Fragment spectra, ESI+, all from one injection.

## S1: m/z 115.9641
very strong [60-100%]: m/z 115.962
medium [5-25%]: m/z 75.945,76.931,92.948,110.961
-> Reads as inorganic or metal-containing ion. Estimated probability 0.80. Elutes at 513 s.

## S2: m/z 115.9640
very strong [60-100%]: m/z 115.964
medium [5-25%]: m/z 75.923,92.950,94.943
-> Reads as inorganic or metal-containing ion. A better scan would help confirm this. Estimated probability 0.78. Elutes at 514 s.

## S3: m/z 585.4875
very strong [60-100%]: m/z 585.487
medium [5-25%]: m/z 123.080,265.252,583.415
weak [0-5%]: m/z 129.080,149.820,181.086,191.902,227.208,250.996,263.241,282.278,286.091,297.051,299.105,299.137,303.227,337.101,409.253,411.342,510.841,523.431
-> Composition C36H66NaO4+; not identified further. Another ion of the same compound would help confirm this. Elutes at 514 s.

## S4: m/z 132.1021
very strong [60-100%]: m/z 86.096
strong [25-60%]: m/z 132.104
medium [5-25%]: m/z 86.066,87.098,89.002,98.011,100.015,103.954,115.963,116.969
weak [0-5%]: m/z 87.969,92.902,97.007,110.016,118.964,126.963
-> Tentatively Leucine, CC(C)CC(N)C(=O)O or a related isomer (C6H13NO2, [M+H]+). Class: Carboxylic acids and derivatives. Estimated probability 0.50. Elutes at 515 s.
Assigned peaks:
86.096 C5H12N+ (loss of CH2O2)
Structure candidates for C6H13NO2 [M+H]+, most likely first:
Leucine, CC(C)CC(N)C(=O)O, p=0.50
Isoleucine, CCC(C)C(N)C(=O)O, p=0.07
other, p=0.43

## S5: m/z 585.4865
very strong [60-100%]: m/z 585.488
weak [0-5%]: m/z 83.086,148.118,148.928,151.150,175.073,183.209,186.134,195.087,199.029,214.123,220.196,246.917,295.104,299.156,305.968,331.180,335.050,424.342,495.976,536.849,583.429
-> Composition C36H66NaO4+; not identified further. Another ion of the same compound would help confirm this. Elutes at 515 s.

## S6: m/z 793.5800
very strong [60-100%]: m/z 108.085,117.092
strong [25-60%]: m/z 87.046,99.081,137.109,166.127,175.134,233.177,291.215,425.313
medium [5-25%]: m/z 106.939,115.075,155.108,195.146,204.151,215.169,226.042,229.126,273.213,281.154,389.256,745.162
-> Small ions: 99.081 C6H11O+. No confident formula. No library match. Elutes at 516 s.

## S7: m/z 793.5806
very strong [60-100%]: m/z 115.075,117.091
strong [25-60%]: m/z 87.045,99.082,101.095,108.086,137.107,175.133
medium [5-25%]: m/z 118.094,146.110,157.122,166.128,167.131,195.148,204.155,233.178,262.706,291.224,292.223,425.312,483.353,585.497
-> Small ions: 157.122 C9H17O2+, 87.045 C4H7O2+. No confident formula. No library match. Elutes at 516 s.

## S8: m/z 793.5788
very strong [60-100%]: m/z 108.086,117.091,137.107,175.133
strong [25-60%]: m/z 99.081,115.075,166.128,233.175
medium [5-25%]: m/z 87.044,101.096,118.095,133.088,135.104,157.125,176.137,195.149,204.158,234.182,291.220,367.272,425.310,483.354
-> Small ions: 137.107 C8H13N2+, 101.096 C6H13O+, 99.081 C6H11O+, 87.044 C4H7O2+. No confident formula. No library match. Elutes at 518 s.

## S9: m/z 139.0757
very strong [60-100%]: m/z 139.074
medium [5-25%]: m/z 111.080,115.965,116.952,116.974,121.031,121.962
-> Ion C8H11O2+, likely [M+H]+ of C8H10O2; structure open. Elutes at 520 s.

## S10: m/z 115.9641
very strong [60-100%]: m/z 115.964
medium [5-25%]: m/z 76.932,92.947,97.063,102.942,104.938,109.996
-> Reads as inorganic or metal-containing ion. Estimated probability 0.65. Elutes at 521 s.

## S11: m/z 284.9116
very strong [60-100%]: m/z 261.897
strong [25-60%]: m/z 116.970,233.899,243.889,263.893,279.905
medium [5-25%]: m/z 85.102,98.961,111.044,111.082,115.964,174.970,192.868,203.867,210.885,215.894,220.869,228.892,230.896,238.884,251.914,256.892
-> Reads as inorganic or metal-containing ion. Estimated probability 0.65. Elutes at 525 s.

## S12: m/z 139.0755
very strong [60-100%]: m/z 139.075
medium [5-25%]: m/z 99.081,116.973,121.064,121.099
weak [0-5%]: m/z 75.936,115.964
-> Ion C8H11O2+, likely [M+H]+ of C8H10O2; structure open. Elutes at 525 s.

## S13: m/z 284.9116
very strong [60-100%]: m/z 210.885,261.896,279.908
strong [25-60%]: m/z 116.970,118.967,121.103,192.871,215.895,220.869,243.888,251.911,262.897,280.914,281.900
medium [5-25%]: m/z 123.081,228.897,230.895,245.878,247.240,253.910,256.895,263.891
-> Reads as inorganic or metal-containing ion. Estimated probability 0.65. Elutes at 526 s.

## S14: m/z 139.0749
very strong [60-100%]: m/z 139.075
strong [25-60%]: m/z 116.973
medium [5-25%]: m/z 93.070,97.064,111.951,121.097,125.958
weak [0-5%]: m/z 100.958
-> Precursor loses C2H2O to 97.064. Small ions: 93.070 C7H9+. No confident formula. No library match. Elutes at 526 s.

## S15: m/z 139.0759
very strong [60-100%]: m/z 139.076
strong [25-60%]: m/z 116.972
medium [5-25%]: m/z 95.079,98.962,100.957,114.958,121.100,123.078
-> Tentative composition C8H11O2+. Elutes at 527 s.

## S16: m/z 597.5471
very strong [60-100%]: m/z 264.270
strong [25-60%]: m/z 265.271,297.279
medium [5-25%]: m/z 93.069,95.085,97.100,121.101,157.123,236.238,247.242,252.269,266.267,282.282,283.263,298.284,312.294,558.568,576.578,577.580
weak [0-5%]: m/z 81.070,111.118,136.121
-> Tentative composition C37H73O5+. A better scan would help confirm this. Some main peaks are unassigned, so the spectrum may be mixed. Elutes at 528 s.

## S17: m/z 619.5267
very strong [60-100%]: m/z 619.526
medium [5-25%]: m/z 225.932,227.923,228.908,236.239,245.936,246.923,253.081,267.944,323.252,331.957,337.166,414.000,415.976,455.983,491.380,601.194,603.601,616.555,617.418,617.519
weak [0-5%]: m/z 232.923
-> Tentative composition C37H72NaO5+. Another ion of the same compound would help confirm this. Elutes at 528 s.

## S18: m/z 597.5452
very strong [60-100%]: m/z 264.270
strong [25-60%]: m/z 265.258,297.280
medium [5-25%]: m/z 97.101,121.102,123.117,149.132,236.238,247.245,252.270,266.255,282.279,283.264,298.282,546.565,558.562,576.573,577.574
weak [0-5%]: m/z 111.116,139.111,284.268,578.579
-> Tentative composition C37H73O5+. A better scan would help confirm this. Some main peaks are unassigned, so the spectrum may be mixed. Elutes at 528 s.

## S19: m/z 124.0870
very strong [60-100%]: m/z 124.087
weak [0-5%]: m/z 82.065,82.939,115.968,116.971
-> Tentative composition C6H10N3+. Elutes at 529 s.

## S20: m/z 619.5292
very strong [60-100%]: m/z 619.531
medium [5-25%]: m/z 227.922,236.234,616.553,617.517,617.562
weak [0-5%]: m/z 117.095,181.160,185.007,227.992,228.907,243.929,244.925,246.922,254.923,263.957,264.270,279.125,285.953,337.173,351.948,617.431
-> Tentative composition C37H72NaO5+. Another ion of the same compound would help confirm this. Elutes at 530 s.

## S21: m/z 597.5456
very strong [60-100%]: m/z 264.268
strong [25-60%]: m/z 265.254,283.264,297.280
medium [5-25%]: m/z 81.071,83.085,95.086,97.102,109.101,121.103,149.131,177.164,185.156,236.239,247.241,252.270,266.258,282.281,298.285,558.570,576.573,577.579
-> Tentative composition C37H73O5+. A better scan would help confirm this. Elutes at 530 s.

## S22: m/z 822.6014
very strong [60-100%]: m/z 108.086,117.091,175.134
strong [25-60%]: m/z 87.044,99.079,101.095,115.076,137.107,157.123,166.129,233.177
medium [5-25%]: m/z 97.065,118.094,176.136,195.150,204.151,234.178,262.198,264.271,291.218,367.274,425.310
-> Small ions: 137.107 C8H13N2+, 117.091 C6H13O2+, 115.076 C6H11O2+, 97.065 C6H9O+, 87.044 C4H7O2+. No confident formula. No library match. Elutes at 531 s.

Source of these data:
Organism or sample type: Homo sapiens
Instrument: maXis
Sample: material: stool; extract: ethanol extraction; clinical group: rotavirus vaccine non-responder; recent antibiotic use: <6 months
Title: CMI - UVA Fecal Metabolomics 10.11.2018
Tags: CMI, GNPS, Fecal, Metabolomics
